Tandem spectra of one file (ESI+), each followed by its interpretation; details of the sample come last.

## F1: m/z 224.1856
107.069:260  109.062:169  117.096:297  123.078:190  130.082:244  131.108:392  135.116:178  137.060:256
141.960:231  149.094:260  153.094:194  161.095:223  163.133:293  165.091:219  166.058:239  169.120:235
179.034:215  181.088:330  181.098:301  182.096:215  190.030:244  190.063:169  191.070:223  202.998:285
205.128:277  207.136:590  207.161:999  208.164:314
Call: Tentative composition C10H26NO4+. Some main peaks are unassigned, so the spectrum may be mixed. It comes off at 3.2 min.

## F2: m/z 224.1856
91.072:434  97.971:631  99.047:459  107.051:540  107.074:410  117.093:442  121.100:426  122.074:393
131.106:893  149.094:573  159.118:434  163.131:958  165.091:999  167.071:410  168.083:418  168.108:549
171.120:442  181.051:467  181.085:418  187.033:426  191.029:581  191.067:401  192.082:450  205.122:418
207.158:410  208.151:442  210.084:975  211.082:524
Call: Tentative composition C10H26NO4+. This scan alone may not settle the call. Some main peaks are unassigned, so the spectrum may be mixed. It comes off at 3.2 min.

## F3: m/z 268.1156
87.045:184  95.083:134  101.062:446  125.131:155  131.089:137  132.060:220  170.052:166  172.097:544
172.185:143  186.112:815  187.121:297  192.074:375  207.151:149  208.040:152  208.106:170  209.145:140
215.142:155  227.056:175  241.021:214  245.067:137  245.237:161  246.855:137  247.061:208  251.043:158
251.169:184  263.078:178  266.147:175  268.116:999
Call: Tentative composition C11H19NNaO5+. Another ion of the same compound would help confirm this. It comes off at 3.2 min.

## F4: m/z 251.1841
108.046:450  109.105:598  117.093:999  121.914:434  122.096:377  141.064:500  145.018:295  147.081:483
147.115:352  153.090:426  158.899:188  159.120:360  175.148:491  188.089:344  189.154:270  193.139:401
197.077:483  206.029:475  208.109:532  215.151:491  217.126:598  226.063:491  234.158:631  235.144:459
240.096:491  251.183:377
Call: Mass differences fit NH3 to 234.158. It comes off at 3.2 min.

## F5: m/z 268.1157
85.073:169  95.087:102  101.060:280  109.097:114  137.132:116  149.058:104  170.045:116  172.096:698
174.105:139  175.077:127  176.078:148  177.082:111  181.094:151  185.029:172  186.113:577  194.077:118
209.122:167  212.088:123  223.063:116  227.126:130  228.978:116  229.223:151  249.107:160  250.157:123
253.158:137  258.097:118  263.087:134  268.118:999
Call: Small ions: 137.132 C10H17+, 101.060 C5H9O2+, 95.087 C7H11+. It comes off at 3.3 min.

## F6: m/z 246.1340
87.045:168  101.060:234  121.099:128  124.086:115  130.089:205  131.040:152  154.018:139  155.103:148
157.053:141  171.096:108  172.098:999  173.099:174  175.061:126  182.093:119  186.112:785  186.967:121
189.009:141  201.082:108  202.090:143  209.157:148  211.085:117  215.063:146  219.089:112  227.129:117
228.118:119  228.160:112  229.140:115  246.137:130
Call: Ion C11H20NO5+, likely [M+H]+ of C11H19NO5; structure open. It comes off at 3.3 min.

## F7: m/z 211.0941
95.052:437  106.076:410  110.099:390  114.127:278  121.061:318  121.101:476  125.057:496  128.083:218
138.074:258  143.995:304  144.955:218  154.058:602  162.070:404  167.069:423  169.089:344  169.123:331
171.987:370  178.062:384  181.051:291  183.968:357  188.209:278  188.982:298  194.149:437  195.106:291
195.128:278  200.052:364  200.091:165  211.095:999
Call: Tentative composition C9H16NaO4+. This scan alone may not settle the call. Some main peaks are unassigned, so the spectrum may be mixed. It comes off at 3.3 min.

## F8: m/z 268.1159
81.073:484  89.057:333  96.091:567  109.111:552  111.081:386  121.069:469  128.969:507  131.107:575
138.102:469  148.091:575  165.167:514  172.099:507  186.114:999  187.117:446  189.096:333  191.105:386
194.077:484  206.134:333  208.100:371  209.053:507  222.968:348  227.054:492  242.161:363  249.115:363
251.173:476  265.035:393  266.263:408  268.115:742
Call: Tentative composition C11H19NNaO5+. Another ion of the same compound would help confirm this. It comes off at 3.3 min.

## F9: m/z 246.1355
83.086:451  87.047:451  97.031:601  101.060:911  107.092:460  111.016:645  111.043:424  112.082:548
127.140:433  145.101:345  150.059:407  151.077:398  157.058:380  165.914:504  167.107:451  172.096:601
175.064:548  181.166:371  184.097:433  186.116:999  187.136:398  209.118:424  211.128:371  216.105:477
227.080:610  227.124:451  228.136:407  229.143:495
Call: Tentative composition C11H20NO5+. This scan alone may not settle the call. Some main peaks are unassigned, so the spectrum may be mixed. It comes off at 3.3 min.

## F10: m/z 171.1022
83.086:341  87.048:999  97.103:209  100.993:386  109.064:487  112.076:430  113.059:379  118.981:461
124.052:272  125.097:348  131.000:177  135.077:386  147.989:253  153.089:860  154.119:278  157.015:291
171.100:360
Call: Tentative composition C9H15O3+. It comes off at 3.3 min.

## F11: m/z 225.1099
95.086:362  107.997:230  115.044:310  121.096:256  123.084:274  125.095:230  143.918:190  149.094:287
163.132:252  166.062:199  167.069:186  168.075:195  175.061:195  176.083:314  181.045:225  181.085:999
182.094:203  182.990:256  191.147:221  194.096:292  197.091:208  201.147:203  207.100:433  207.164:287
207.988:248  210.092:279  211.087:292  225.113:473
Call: Tentative composition C10H18NaO4+. It comes off at 3.3 min.

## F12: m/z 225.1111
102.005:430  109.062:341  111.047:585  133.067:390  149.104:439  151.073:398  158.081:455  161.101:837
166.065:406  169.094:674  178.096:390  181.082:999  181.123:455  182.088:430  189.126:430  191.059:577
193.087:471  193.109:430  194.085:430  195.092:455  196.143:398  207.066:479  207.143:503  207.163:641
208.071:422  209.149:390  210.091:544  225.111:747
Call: Tentative composition C12H17O4+. This scan alone may not settle the call. Some main peaks are unassigned, so the spectrum may be mixed. It comes off at 3.3 min.

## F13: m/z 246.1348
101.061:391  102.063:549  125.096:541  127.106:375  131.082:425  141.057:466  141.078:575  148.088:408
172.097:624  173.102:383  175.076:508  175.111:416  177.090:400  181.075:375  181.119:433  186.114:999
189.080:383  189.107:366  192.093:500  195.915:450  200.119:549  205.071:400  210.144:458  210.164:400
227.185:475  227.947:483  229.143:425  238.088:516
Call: Tentative composition C11H20NO5+. This scan alone may not settle the call. Some main peaks are unassigned, so the spectrum may be mixed. It comes off at 3.3 min.

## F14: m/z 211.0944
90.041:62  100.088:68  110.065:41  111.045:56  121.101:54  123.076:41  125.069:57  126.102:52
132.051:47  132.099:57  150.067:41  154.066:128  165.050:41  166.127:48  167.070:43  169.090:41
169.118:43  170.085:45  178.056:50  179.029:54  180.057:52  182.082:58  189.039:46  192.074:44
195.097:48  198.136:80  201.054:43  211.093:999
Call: Tentative composition C9H16NaO4+. This scan alone may not settle the call. It comes off at 3.4 min.

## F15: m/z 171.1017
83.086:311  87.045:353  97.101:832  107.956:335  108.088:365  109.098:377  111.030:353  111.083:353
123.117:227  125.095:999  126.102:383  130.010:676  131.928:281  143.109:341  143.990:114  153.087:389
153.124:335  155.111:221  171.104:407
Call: Ion C9H15O3+, likely [M+H]+ of C9H14O3; structure open. It comes off at 3.4 min.

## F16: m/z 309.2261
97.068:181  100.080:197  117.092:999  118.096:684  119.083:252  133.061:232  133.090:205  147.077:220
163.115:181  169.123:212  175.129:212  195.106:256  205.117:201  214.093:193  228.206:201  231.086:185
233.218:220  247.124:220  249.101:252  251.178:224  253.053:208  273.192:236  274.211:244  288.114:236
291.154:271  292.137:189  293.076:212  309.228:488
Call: Small ions: 117.092 C6H13O2+. It comes off at 3.4 min.

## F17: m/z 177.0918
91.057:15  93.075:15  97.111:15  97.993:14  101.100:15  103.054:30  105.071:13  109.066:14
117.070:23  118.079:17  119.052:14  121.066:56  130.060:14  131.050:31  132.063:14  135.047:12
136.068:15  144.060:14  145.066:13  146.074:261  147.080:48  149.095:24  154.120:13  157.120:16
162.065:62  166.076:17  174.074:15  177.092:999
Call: The ion is C11H13O2+. This scan alone may not settle the call. It comes off at 3.4 min.

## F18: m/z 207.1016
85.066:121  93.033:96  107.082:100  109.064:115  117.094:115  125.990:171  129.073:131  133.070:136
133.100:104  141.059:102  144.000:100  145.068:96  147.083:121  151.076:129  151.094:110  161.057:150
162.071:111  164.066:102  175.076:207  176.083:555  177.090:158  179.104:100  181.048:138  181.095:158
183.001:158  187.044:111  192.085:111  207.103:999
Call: Mass differences fit CH2O to 177.090, CH4O to 175.076. It comes off at 3.5 min.

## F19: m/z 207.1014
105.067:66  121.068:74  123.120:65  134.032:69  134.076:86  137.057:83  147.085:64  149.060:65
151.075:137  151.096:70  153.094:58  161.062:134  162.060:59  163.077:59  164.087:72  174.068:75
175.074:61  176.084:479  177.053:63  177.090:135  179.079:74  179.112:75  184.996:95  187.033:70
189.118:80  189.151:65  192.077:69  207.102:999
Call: The ion is C12H15O3+. It comes off at 3.5 min.

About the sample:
Source: Homo sapiens
Instrument: maXis
Preparation in this study: Swab samples extracted and analysed by LC-MS/MS on a maXis QTOF instrument; samples run in 96-well plates.
Material: skin of right hand
Study: Amazon skin and environmental samples
Tags: Amazon, skin, environment
MassIVE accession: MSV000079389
